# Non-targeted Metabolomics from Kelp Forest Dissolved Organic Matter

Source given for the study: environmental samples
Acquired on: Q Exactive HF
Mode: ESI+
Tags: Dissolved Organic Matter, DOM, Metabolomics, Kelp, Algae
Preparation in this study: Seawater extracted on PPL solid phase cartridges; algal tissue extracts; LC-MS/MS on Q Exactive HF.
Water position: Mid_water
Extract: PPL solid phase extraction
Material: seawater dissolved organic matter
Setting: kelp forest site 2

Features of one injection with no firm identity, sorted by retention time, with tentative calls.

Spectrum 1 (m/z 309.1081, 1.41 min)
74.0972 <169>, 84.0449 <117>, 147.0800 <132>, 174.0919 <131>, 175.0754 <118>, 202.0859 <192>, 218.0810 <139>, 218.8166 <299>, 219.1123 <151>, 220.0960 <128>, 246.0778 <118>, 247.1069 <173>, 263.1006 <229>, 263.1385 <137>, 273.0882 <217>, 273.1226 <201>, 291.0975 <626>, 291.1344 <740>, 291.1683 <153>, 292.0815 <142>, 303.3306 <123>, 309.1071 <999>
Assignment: Ion C14H17N2O6+, likely [M+H]+ of C14H16N2O6; structure open. A better scan would help confirm this.
Possible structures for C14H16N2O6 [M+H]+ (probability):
- Indicaxanthin, O=C([O-])C1=CC(=CC=[N+]2CCCC2C(=O)O)CC(C(=O)O)N1 (0.16)
- CCOc1c2n(cc(C(=O)O)c1=O)CC1OCC(C)N1C2=O (0.03)
- other (0.81)
Annotated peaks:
- 309.1071 C14H17N2O6+ (precursor)
- 292.0815 C14H14NO6+ loss of NH3
- 291.0975 C14H15N2O5+ loss of H2O
- 273.0882 C14H13N2O4+ loss of 2 H2O
- 246.0778 C13H12NO4+ loss of CH5NO2
- 218.0810 C12H12NO3+ loss of C2H5NO3
- 202.0859 C12H12NO2+ loss of C2H5NO4
- 175.0754 C11H11O2+ loss of C3H6N2O4
- 174.0919 C11H12NO+ loss of C3H5NO5
- 147.0800 C10H11O+ loss of C4H6N2O5
- 84.0449 C4H6NO+
- 74.0972 C4H12N+

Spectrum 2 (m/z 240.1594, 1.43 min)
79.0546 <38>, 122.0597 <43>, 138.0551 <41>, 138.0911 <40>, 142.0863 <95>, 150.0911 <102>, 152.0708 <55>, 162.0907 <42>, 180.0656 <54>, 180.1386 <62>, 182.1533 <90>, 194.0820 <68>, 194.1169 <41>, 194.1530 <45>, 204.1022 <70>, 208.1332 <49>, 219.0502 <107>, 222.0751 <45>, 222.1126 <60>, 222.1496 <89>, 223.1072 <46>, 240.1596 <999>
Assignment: Ion C13H22NO3+, likely [M+H]+ of C13H21NO3; structure open.

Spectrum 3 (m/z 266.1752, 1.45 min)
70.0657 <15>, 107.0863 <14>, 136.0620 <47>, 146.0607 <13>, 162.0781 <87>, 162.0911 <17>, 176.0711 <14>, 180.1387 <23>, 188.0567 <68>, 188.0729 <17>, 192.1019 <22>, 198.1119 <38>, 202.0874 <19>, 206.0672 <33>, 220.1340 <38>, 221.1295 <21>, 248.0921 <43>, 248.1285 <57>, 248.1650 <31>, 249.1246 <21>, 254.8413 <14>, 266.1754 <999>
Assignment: The ion is C15H24NO3+. A better scan would help confirm this.

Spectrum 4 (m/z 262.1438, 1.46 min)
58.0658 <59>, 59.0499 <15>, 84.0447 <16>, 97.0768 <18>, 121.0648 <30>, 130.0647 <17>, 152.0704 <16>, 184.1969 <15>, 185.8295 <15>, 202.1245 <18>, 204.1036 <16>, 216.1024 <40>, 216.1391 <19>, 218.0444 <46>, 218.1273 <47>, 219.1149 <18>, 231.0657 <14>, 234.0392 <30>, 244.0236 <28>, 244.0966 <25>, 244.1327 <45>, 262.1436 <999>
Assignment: Ion formula probably C15H20NO3+.

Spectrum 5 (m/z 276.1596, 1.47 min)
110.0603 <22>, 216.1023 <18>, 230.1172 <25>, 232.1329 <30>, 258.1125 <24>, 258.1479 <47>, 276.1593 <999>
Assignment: The ion is C16H22NO3+.

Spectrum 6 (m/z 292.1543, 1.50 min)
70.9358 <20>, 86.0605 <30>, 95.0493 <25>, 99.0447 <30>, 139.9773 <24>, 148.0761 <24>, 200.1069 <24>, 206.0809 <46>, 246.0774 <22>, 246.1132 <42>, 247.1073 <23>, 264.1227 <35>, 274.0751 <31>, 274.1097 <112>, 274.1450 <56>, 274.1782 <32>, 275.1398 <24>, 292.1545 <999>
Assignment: Ion C16H22NO4+, likely [M+H]+ of C16H21NO4; structure open.

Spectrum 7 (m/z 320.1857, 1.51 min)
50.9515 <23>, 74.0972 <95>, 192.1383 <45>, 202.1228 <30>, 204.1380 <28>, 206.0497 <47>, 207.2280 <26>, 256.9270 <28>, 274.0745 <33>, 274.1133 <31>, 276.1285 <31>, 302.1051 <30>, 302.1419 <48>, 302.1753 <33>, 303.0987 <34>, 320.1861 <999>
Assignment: Ion formula probably C18H26NO4+.

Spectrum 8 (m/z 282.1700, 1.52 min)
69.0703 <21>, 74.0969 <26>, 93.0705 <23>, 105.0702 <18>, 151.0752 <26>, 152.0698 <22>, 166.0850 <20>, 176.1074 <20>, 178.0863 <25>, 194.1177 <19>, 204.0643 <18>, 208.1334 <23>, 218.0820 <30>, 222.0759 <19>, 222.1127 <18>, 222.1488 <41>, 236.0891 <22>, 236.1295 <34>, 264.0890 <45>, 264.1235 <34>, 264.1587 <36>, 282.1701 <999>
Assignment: Ion C15H24NO4+, likely [M+H]+ of C15H23NO4; structure open.
Possible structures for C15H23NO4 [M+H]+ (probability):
- 11-azaartemisinin, CC1CCC2C(C)C(O)=NC3OC4(C)CCC1C32OO4 (0.11)
- other (0.89)
Annotated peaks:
- 282.1701 C15H24NO4+ (precursor)
- 236.1295 C13H18NO3+ loss of C2H6O
- 222.1488 C13H20NO2+ loss of C2H4O2
- 222.1127 C12H16NO3+ loss of C3H8O
- 208.1334 C12H18NO2+ loss of C3H6O2
- 194.1177 C11H16NO2+ loss of C4H8O2
- 178.0863 C10H12NO2+ loss of C5H12O2
- 176.1074 C11H14NO+ loss of C4H10O3
- 151.0752 C9H11O2+ loss of C6H13NO2
- 105.0702 C8H9+ loss of C7H15NO4
- 93.0705 C7H9+ loss of C8H15NO4
- 74.0969 C4H12N+
- 69.0703 C5H9+

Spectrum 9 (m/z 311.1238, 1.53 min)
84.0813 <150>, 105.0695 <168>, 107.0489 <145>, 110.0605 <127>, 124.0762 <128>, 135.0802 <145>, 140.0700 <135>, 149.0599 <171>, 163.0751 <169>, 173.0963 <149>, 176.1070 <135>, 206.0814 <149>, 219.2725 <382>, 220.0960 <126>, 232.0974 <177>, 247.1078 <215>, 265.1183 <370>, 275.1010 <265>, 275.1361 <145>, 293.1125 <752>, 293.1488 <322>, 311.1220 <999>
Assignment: Losses from the precursor: CH2O2 to 265.1183, CH2O2 + H2O to 247.1078. Fragments with one fitting formula: 124.0762 C7H10NO+, 110.0605 C6H8NO+, 84.0813 C5H10N+.

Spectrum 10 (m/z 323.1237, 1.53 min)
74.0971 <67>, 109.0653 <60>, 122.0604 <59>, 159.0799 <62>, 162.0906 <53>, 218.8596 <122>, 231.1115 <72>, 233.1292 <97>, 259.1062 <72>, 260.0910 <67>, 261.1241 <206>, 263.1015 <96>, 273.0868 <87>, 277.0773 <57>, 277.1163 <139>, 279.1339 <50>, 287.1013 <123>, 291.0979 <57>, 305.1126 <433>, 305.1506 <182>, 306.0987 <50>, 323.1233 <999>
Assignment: Ion formula probably C15H19N2O6+.

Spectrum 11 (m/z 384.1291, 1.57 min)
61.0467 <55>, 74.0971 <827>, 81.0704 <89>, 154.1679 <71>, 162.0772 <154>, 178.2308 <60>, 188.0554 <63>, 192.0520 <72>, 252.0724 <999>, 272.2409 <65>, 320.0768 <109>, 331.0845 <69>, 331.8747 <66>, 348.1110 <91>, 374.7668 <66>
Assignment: Formula candidates: C17H22NO9+ (score 0.78, explains 50%). If C17H22NO9+: main product ions: 320.0768 C15H14NO7+, 252.0724 C8H14NO8+, 188.0554 C7H10NO5+, 162.0772 C6H12NO4+, 81.0704 C6H9+.

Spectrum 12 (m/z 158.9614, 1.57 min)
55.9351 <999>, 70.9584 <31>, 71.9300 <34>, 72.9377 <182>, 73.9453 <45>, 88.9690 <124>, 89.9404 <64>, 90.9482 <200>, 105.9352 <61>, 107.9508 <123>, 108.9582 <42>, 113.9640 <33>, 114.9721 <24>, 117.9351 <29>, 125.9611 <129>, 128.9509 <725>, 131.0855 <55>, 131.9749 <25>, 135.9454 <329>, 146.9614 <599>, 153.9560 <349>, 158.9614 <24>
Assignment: Reads as inorganic or metal-containing ion.

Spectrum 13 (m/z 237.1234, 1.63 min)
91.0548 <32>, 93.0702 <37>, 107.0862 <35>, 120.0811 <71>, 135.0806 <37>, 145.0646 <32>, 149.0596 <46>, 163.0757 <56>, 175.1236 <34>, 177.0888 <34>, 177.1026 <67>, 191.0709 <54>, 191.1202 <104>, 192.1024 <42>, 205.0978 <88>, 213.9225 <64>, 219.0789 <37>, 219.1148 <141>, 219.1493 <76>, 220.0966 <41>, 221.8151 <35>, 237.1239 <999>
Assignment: Ion C12H17N2O3+, likely [M+H]+ of C12H16N2O3; structure open.
Possible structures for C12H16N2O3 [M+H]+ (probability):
- Cyclobarbital, CCC1(C2=CCCCC2)C(=O)NC(=O)NC1=O (0.30)
- other (0.70)
Annotated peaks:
- 237.1239 C12H17N2O3+ (precursor)
- 220.0966 C12H14NO3+ loss of NH3
- 205.0978 C11H13N2O2+ loss of CH4O
- 192.1024 C11H14NO2+ loss of CH3NO
- 191.0709 C11H11O3+ loss of CH6N2
- 177.1026 C10H13N2O+ loss of C2H4O2
- 175.1236 C11H15N2+ loss of CH2O3
- 163.0757 C10H11O2+ loss of C2H6N2O
- 149.0596 C9H9O2+ loss of C3H8N2O
- 145.0646 C10H9O+ loss of C2H8N2O2
- 135.0806 C9H11O+ loss of C3H6N2O2
- 120.0811 C8H10N+ loss of C4H7NO3
- 107.0862 C8H11+ loss of C4H6N2O3
- 93.0702 C7H9+ loss of C5H8N2O3
- 91.0548 C7H7+ loss of C5H10N2O3

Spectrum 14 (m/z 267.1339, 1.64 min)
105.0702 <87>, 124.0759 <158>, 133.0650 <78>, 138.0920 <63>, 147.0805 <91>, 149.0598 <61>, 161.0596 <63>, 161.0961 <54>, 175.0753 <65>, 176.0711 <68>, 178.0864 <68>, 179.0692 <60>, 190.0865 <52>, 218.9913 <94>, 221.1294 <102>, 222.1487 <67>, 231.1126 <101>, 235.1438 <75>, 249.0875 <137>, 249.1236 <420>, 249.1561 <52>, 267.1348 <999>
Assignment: Ion C13H19N2O4+, likely [M+H]+ of C13H18N2O4; structure open.
Possible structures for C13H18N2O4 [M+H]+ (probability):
- COc1cc(OC)nc(C2CCCCC2C(=O)O)n1 (0.19)
- other (0.81)
Annotated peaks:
- 267.1348 C13H19N2O4+ (precursor)
- 249.1236 C13H17N2O3+ loss of H2O
- 231.1126 C13H15N2O2+ loss of 2 H2O
- 221.1294 C12H17N2O2+ loss of CH2O2
- 190.0865 C11H12NO2+ loss of C2H7NO2
- 178.0864 C10H12NO2+ loss of C3H7NO2
- 176.0711 C10H10NO2+ loss of C3H9NO2
- 175.0753 C11H11O2+ loss of C2H8N2O2
- 161.0961 C11H13O+ loss of C2H6N2O3
- 161.0596 C10H9O2+ loss of C3H10N2O2
- 149.0598 C9H9O2+ loss of C4H10N2O2
- 147.0805 C10H11O+ loss of C3H8N2O3
- 138.0920 C8H12NO+ loss of C5H7NO3
- 133.0650 C9H9O+ loss of C4H10N2O3
- 124.0759 C7H10NO+ loss of C6H9NO3
- 105.0702 C8H9+ loss of C5H10N2O4

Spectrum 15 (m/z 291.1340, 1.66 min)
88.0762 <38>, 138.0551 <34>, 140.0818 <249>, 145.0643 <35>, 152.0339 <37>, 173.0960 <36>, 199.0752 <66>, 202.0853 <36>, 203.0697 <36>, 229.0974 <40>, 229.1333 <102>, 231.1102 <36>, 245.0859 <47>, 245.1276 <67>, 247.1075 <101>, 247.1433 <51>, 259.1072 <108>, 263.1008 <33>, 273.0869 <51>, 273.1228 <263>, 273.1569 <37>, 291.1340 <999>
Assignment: Ion C15H19N2O4+, likely [M+H]+ of C15H18N2O4; structure open.

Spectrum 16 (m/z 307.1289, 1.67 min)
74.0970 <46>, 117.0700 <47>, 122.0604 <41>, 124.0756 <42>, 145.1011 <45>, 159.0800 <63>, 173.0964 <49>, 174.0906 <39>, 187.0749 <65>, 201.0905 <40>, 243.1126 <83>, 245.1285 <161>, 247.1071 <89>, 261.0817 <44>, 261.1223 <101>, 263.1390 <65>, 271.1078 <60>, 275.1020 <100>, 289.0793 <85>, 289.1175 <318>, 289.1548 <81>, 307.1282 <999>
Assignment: Ion formula probably C15H19N2O5+.

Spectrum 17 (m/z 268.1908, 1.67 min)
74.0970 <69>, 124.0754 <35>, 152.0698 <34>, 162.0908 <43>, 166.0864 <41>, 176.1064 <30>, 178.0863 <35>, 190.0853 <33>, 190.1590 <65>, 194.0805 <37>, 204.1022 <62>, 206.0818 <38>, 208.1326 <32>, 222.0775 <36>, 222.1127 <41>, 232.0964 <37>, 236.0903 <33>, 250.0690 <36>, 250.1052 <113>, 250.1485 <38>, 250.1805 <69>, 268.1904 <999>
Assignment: Ion C15H26NO3+, likely [M+H]+ of C15H25NO3; structure open.

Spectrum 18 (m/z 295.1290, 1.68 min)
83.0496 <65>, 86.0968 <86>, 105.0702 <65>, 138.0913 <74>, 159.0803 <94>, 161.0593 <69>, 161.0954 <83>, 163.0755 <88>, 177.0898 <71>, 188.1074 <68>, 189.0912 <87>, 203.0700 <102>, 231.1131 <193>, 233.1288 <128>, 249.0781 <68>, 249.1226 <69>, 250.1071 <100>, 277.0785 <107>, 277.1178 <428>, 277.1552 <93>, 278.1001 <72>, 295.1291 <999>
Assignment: Ion C14H19N2O5+, likely [M+H]+ of C14H18N2O5; structure open.
Annotated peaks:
- 295.1291 C14H19N2O5+ (precursor)
- 233.1288 C13H17N2O2+ loss of CH2O3
- 231.1131 C13H15N2O2+ loss of CH2O2 + H2O
- 203.0700 C12H11O3+ loss of C2H8N2O2
- 189.0912 C12H13O2+ loss of C2H6N2O3
- 188.1074 C12H14NO+ loss of C2H5NO4
- 163.0755 C10H11O2+ loss of C4H8N2O3
- 161.0593 C10H9O2+ loss of C4H10N2O3
- 159.0803 C11H11O+ loss of C3H8N2O4
- 138.0913 C8H12NO+ loss of C6H7NO4
- 105.0702 C8H9+ loss of C6H10N2O5
- 86.0968 C5H12N+
- 83.0496 C5H7O+

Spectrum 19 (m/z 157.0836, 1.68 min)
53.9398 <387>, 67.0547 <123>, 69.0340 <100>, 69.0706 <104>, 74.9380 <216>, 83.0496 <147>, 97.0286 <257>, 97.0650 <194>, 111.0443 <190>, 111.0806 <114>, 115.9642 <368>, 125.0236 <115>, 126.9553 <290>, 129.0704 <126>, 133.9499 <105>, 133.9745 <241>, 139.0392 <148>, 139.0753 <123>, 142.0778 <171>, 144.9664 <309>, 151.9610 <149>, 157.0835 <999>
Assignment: Fragments with one fitting formula: 111.0443 C6H7O2+, 97.0286 C5H5O2+, 83.0496 C5H7O+.

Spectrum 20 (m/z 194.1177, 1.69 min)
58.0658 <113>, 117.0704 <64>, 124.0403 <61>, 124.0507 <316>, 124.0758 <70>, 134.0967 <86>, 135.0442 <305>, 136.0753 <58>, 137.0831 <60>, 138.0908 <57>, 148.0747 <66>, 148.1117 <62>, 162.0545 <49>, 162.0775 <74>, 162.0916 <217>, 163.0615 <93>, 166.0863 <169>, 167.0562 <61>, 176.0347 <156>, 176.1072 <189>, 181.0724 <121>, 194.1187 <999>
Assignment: Ion formula probably C11H16NO2+.
Annotated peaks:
- 194.1187 C11H16NO2+ (precursor)
- 176.1072 C11H14NO+ loss of H2O
- 166.0863 C9H12NO2+ loss of C2H4
- 162.0916 C10H12NO+ loss of CH4O
- 148.1117 C10H14N+ loss of CH2O2
- 138.0908 C8H12NO+ loss of C3H4O
- 137.0831 C8H11NO+•
- 136.0753 C8H10NO+ loss of C3H6O
- 135.0442 C8H7O2+ loss of C3H9N
- 134.0967 C9H12N+ loss of C2H4O2
- 124.0758 C7H10NO+ loss of C4H6O
- 124.0403 C6H6NO2+ loss of C5H10
- 117.0704 C9H9+ loss of C2H7NO2
- 58.0658 C3H8N+ loss of C8H8O2

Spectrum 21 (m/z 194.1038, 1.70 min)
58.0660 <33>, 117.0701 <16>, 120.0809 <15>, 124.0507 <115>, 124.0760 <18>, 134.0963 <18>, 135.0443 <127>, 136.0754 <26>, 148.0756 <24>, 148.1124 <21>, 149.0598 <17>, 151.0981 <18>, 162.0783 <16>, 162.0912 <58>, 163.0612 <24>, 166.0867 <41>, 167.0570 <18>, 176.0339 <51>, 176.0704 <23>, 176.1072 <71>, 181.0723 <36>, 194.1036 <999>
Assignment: Ion C8H12N5O+, likely [M+H]+ of C8H11N5O; structure open.

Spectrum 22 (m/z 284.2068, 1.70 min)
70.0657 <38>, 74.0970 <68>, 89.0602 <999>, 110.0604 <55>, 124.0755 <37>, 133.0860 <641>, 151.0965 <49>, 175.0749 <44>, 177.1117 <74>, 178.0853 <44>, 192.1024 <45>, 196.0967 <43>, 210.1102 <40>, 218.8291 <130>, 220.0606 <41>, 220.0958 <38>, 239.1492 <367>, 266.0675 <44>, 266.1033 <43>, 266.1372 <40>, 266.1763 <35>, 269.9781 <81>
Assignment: Ion C12H30NO6+, likely [M+NH4]+ of C12H26O6; structure open.
Annotated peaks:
- 239.1492 C10H23O6+ loss of C2H7N
- 151.0965 C6H15O4+ loss of C6H15NO2
- 133.0860 C6H13O3+ loss of C6H17NO3
- 89.0602 C4H9O2+ loss of C8H21NO4
